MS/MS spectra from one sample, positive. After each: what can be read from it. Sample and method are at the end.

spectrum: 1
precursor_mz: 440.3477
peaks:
#1 159.0758; 100 = C6H11N2O3+
#2 113.0714; 49 = C5H9N2O+
#3 265.2531; 20 = C18H33O+
#4 135.1170; 20 = C10H15+
#5 120.0815; 14 = C8H10N+
#6 247.2414; 13 = C18H31+
#7 115.0884; 12
#8 121.1025; 11
#9 114.0567; 10
#10 149.1330; 9 = C11H17+
#11 160.0806; 8
#12 423.3219; 7 = C24H43N2O4+ loss of NH3
#13 95.0863; 6 = C7H11+
#14 116.0898; 6
#15 123.1181; 5
#16 205.1939; 5 = C15H25+
#17 93.0732; 5
#18 166.0872; 4
Assignment: Tentatively the lipid FA 18:1 amide of citrulline (C24H45N3O4, [M+H]+). tR 7.0 min.

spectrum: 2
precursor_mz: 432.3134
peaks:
#1 150.0574; 100 = C5H12NO2S+
#2 179.0378; 90 = C6H11O4S+
#3 133.0315; 47 = C5H9O2S+
#4 366.2997; 40 = C22H40NO3+ loss of CH6OS
#5 326.2668; 34
#6 104.0527; 26 = C4H10NS+
#7 196.0606; 23
#8 313.2739; 19 = C19H37O3+
#9 358.2399; 13 = C19H36NO3S+ loss of C4H10O
#10 149.0966; 12 = C10H13O+
#11 120.0096; 11
#12 320.2910; 10
#13 160.0444; 10
#14 367.3024; 9
#15 135.1148; 8
#16 151.0775; 8
#17 152.0524; 7 = C8H10NS+
#18 89.0083; 7
Assignment: Composition C23H46NO4S+; not identified further. A better scan would help confirm this. tR 6.9 min.

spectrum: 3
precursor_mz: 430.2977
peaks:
#1 324.3244; 100 = C21H42NO+
#2 366.2984; 69 = C22H40NO3+ loss of CH4OS
#3 325.3278; 37
#4 166.0543; 19
#5 326.3298; 16
#6 367.3050; 15
#7 149.0264; 12 = C5H9O3S+
#8 320.2895; 11
#9 173.1332; 6 = C13H17+
#10 339.2208; 6
#11 357.2283; 6
#12 134.0253; 6
#13 321.2990; 6
#14 105.0718; 5
#15 109.1021; 5
#16 307.1555; 5
#17 354.1947; 4
#18 343.1306; 4
Assignment: Ion C23H44NO4S+, likely [M+H]+ of C23H43NO4S; structure open. Likely class: Carboxylic acids and derivatives. A better scan would help confirm this. tR 7.1 min.

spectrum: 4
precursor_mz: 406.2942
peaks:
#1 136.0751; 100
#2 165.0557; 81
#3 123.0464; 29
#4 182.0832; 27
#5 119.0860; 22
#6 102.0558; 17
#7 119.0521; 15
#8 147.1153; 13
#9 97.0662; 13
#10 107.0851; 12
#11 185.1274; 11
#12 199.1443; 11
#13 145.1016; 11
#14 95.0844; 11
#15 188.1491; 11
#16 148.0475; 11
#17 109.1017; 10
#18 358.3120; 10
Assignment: Likely Tyr-C15:0, CCCCCCCCCCCCCCC(=O)NC(Cc1ccc(O)cc1)C(=O)O or a close isomer (C24H39NO4, [M+H]+). tR 7.1 min.

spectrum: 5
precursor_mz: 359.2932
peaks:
#1 135.1164; 100 = C10H15+
#2 95.0871; 46
#3 149.1325; 39 = C11H17+
#4 189.1625; 32
#5 359.2911; 31 = C24H39O2+ precursor
#6 121.1012; 30 = C9H13+
#7 147.1163; 28 = C11H15+
#8 175.1473; 28 = C13H19+
#9 107.0845; 27 = C8H11+
#10 109.1015; 24 = C8H13+
#11 93.0700; 24 = C7H9+
#12 133.1010; 24 = C10H13+
#13 177.1265; 23 = C12H17O+
#14 177.1620; 23
#15 195.1367; 20
#16 187.1487; 20 = C14H19+
#17 163.1473; 20 = C12H19+
#18 136.1201; 18
Assignment: Tentatively Lithocholic acid, CC(CCC(=O)O)C1CCC2C3CCC4CC(O)CCC4(C)C3CCC12C (C24H40O3, [M+H-H2O]+). Likely class: Steroids and steroid derivatives. tR 6.9 min.
Ranked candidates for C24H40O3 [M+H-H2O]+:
Lithocholic acid, CC(CCC(=O)O)C1CCC2C3CCC4CC(O)CCC4(C)C3CCC12C, p=0.57
CC(CCC(=O)O)C1CCC2C3CCC4CCCC(O)C4(C)C3CCC12C, p=0.04
7alpha-Hydroxy-5beta-cholan-24-oic Acid, CC(CCC(=O)O)C1CCC2C3C(O)CC4CCCCC4(C)C3CCC12C, p=0.03
none of these, p=0.36

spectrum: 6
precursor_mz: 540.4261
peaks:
#1 340.3206; 100 = C21H42NO2+
#2 283.2629; 42 = C18H35O2+
#3 341.3245; 19
#4 540.4234; 15 = C31H58NO6+ precursor
#5 123.1172; 11 = C9H15+
#6 102.0917; 9 = C5H12NO+
#7 284.2676; 7
#8 366.3385; 4
#9 342.3250; 3
Assignment: Ion C31H58NO6+, likely [M+H]+ of C31H57NO6; structure open. Likely class: Fatty Acyls. tR 7.1 min.
Ranked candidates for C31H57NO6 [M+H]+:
CCCCCCCCCCCCCCCC(=O)OCCN1C(C)(C)CC(OC(=O)CCC(=O)O)CC1(C)C (in silico), p=0.23
none of these, p=0.77

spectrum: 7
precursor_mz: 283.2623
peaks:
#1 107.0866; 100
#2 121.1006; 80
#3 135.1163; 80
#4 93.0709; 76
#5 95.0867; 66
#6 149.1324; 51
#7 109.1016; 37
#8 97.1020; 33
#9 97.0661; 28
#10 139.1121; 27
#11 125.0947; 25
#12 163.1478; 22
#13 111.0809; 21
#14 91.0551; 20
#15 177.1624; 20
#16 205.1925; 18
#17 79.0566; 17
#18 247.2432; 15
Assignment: Composition C18H35O2+; not identified further. This ion alone may not settle the call. tR 7.1 min.

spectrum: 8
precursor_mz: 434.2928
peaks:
#1 179.0371; 100 = C6H11O4S+
#2 326.2688; 23 = C19H36NO3+
#3 120.0122; 20 = C3H6NO2S+
#4 196.0625; 17
#5 358.2378; 13
#6 313.2730; 13 = C19H37O3+
#7 133.0315; 13 = C5H9O2S+
#8 327.2709; 12 = C20H39OS+
#9 150.0584; 11 = C5H12NO2S+
#10 280.2612; 9
#11 256.2641; 7 = C16H34NO+
#12 107.0166; 7 = C3H7O2S+
#13 122.0288; 7
#14 132.0488; 5
#15 161.0258; 5
#16 180.0393; 4
#17 252.2719; 4
#18 178.0552; 4
Assignment: Tentatively CCCCCCCCCCCCCCCC(=O)NC(CSCC(O)CO)C(=O)O or a related isomer (C22H43NO5S, [M+H]+). Likely class: Carboxylic acids and derivatives. tR 6.9 min.
Ranked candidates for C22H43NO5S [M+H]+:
CCCCCCCCCCCCCCCC(=O)NC(CSCC(O)CO)C(=O)O, p=0.60
CCCCCCCCCCCCCCCC(=O)NC(CSC(CO)CO)C(=O)O, p=0.04
none of these, p=0.36

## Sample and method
Species: Mus musculus
Acquired on: impact
Method: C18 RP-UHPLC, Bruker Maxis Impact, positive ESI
Health: healthy
Material: caecum tissue
Extract: methanol-water (1:1)
Project: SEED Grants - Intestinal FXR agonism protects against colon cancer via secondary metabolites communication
